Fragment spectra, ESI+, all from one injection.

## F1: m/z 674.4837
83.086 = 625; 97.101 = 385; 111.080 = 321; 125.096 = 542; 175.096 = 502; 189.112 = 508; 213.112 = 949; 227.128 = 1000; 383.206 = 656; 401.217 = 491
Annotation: Ion formula probably C36H68NO10+. Elutes at 5.9 min.
Assigned peaks: 401.217 C20H33O8+ | 227.128 C12H19O4+ | 213.112 C11H17O4+ | 189.112 C9H17O4+ | 175.096 C8H15O4+ | 125.096 C8H13O+ | 111.080 C7H11O+ | 97.101 C7H13+ | 83.086 C6H11+

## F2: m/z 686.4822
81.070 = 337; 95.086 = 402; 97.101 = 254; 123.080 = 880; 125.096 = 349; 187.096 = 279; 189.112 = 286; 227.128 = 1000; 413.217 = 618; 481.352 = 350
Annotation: Ion formula probably C37H68NO10+. Elutes at 5.9 min.
Assigned peaks: 481.352 C28H49O6+ | 413.217 C21H33O8+ | 227.128 C12H19O4+ | 189.112 C9H17O4+ | 187.096 C9H15O4+ | 125.096 C8H13O+ | 123.080 C8H11O+ | 97.101 C7H13+ | 95.086 C7H11+ | 81.070 C6H9+

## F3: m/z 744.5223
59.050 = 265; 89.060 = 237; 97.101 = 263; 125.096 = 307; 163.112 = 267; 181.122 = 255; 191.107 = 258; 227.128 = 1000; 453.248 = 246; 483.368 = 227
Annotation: Ion formula probably C40H74NO11+. Elutes at 5.9 min.
Assigned peaks: 483.368 C28H51O6+ | 227.128 C12H19O4+ | 191.107 C12H15O2+ | 181.122 C11H17O2+ | 163.112 C11H15O+ | 125.096 C8H13O+ | 97.101 C7H13+ | 59.050 C3H7O+

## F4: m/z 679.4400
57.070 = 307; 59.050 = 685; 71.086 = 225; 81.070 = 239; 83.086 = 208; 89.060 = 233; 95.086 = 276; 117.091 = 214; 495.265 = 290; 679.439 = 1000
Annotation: Ion formula probably C36H64NaO10+. Elutes at 5.9 min.
Assigned peaks: 679.439 precursor | 117.091 C6H13O2+ | 95.086 C7H11+ | 83.086 C6H11+ | 81.070 C6H9+ | 71.086 C5H11+ | 59.050 C3H7O+ | 57.070 C4H9+

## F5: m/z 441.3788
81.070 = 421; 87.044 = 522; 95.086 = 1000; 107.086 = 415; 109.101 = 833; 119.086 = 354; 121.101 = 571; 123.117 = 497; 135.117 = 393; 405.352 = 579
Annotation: Fragments with one fitting formula: 135.117 C10H15+, 123.117 C9H15+, 119.086 C9H11+, 109.101 C8H13+, 107.086 C8H11+, 95.086 C7H11+, 87.044 C4H7O2+, 81.070 C6H9+. No formula scored well. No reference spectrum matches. Elutes at 5.9 min.

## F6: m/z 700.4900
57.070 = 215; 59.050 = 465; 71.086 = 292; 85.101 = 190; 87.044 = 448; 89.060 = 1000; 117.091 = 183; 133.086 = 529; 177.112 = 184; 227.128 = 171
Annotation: Tentative formulas, best first: C38H71NO8P+ (100% of fragment height). Top candidate: [M+H]+ of C38H70NO8P. Assuming C38H71NO8P+: main product ions: 227.128 C12H19O4+, 117.091 C6H13O2+, 87.044 C4H7O2+, 85.101 C6H13+, 71.086 C5H11+, 59.050 C3H7O+, 57.070 C4H9+. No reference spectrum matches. Elutes at 5.9 min.

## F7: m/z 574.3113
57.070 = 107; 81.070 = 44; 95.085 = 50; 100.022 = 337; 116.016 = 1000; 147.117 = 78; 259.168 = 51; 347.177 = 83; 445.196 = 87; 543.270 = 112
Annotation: Ion formula probably C26H50NNaO9P+. The call may need more than this one scan. Some main peaks are unassigned, so the spectrum may be mixed. Elutes at 5.9 min.

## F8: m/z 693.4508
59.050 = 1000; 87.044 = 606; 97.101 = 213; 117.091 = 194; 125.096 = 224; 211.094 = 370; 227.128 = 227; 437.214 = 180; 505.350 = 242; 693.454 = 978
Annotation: Ion formula probably C37H66NaO10+. Elutes at 5.9 min.
Assigned peaks: 693.454 precursor | 437.214 C21H34NaO8+ | 227.128 C12H19O4+ | 211.094 C9H16NaO4+ | 125.096 C8H13O+ | 117.091 C6H13O2+ | 97.101 C7H13+ | 87.044 C4H7O2+ | 59.050 C3H7O+

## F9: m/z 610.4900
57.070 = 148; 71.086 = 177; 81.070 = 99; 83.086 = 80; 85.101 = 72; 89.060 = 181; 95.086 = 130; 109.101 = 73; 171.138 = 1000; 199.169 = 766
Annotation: Ion formula probably C32H68NO9+. Elutes at 5.9 min.
Assigned peaks: 199.169 C12H23O2+ | 171.138 C10H19O2+ | 109.101 C8H13+ | 95.086 C7H11+ | 85.101 C6H13+ | 83.086 C6H11+ | 81.070 C6H9+ | 71.086 C5H11+ | 57.070 C4H9+
Chance of each structure for C32H64O9 [M+NH4]+: CCCCCCCCCC(=O)OCCOCCOCCOCCOCCOCCOCCOCCCCCCCC (0.29) | CCCCCCCCCCOCCOCCOCCOCCOCCOCCOCCOC(=O)CCCCCCC (0.18) | none of these (0.53)

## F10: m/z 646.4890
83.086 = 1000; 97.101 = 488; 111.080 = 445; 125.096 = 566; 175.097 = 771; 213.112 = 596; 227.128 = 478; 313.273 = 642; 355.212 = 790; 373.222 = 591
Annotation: Ion formula probably C35H68NO9+. Elutes at 5.9 min.
Assigned peaks: 373.222 C19H33O7+ | 355.212 C19H31O6+ | 313.273 C19H37O3+ | 227.128 C12H19O4+ | 213.112 C11H17O4+ | 175.097 C8H15O4+ | 125.096 C8H13O+ | 111.080 C7H11O+ | 97.101 C7H13+ | 83.086 C6H11+

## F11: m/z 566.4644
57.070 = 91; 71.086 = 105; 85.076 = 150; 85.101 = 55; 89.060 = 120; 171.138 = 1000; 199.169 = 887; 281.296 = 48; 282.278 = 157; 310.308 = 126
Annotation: Tentatively CCCCCCCCCCOCCOCCOCCOCCOCCOCCOC(=O)CCCCCCC or a related isomer (C30H60O8, [M+NH4]+). Elutes at 5.9 min.
Assigned peaks: 310.308 C20H40NO+ | 282.278 C18H36NO+ | 199.169 C12H23O2+ | 171.138 C10H19O2+ | 85.101 C6H13+ | 71.086 C5H11+ | 57.070 C4H9+
Chance of each structure for C30H60O8 [M+NH4]+: CCCCCCCCCC(=O)OCCOCCOCCOCCOCCOCCOCCCCCCCC (0.23) | CCCCCCCCCCOCCOCCOCCOCCOCCOCCOC(=O)CCCCCCC (0.20) | none of these (0.57)

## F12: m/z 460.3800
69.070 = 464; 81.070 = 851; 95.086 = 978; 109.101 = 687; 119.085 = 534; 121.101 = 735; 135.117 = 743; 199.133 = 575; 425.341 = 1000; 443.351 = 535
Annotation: Ion formula probably C29H50NO3+. Elutes at 5.9 min.
Assigned peaks: 443.351 C29H47O3+ (NH3 lost) | 425.341 C29H45O2+ (H2O + NH3 lost) | 199.133 C11H19O3+ | 135.117 C10H15+ | 119.085 C9H11+ | 109.101 C8H13+ | 95.086 C7H11+ | 81.070 C6H9+ | 69.070 C5H9+

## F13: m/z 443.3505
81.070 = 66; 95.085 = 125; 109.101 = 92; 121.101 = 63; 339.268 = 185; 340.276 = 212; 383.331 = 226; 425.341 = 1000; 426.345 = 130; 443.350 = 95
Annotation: Ion formula probably C29H47O3+. A better scan would help confirm this. Elutes at 5.9 min.
Assigned peaks: 443.350 precursor | 425.341 C29H45O2+ (H2O lost) | 383.331 C27H43O+ (C2H4O2 lost) | 340.276 C24H36O+• | 339.268 C24H35O+ (C5H12O2 lost) | 109.101 C8H13+ | 95.085 C7H11+ | 81.070 C6H9+
Chance of each structure: 13'-carboxy-alpha-tocopherol, Cc1c(C)c2c(c(C)c1O)CCC(C)(CCCC(C)CCCC(C)CCCC(C)C(=O)O)O2 as [M+H-H2O]+ (0.11) | CC(C)=CCCC(C)=CCCC(C)=CCCC(C)(O)CCc1c(C)c(O)c(C)c(C)c1O as [M+H]+ (0.04) | none of these (0.85)

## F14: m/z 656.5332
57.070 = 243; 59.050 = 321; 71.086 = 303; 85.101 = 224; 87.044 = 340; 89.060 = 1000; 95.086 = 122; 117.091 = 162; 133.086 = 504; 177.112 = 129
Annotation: Ion C34H74NO10+, likely [M+NH4]+ of C34H70O10; structure open. Elutes at 5.9 min.
Assigned peaks: 117.091 C6H13O2+ | 95.086 C7H11+ | 87.044 C4H7O2+ | 85.101 C6H13+ | 71.086 C5H11+ | 59.050 C3H7O+ | 57.070 C4H9+
Chance of each structure for C34H70O10 [M+NH4]+: CCCCCCCCCCCCCCCCOCCOCCOCCOCCOCCOCCOCCOCCOCCO (0.46) | none of these (0.54)

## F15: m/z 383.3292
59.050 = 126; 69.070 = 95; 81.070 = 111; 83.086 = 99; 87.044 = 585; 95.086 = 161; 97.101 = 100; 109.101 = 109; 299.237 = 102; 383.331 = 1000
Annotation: Ion formula probably C27H43O+. Elutes at 5.9 min.
Assigned peaks: 383.331 precursor | 299.237 C21H31O+ (C6H12 lost) | 109.101 C8H13+ | 97.101 C7H13+ | 95.086 C7H11+ | 83.086 C6H11+ | 81.070 C6H9+ | 69.070 C5H9+ | 59.050 C3H7O+
Chance of each structure: alfacalcidol, C=C1C(=CC=C2CCCC3(C)C2CCC3C(C)CCCC(C)C)CC(O)CC1O as [M+H-H2O]+ (0.09) | 24-Dehydroprevitamin D3, CC(C)=CCCC(C)C1CCC2C(C=CC3=C(C)CCC(O)C3)=CCCC21C as [M+H]+ (0.04) | CC1(C)CCC(C2=CCC3C4CC=C5CC(O)CCC5(C)C4CCC23C)CC1 as [M+H]+ (0.03) | none of these (0.84)

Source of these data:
Species: Homo sapiens
Instrument: Q Exactive
Sample metadata: method: C18 positive ESI, Q Exactive
Project: Amerindians UrbanizationGradient
Keywords: feces, urine, skin, urban
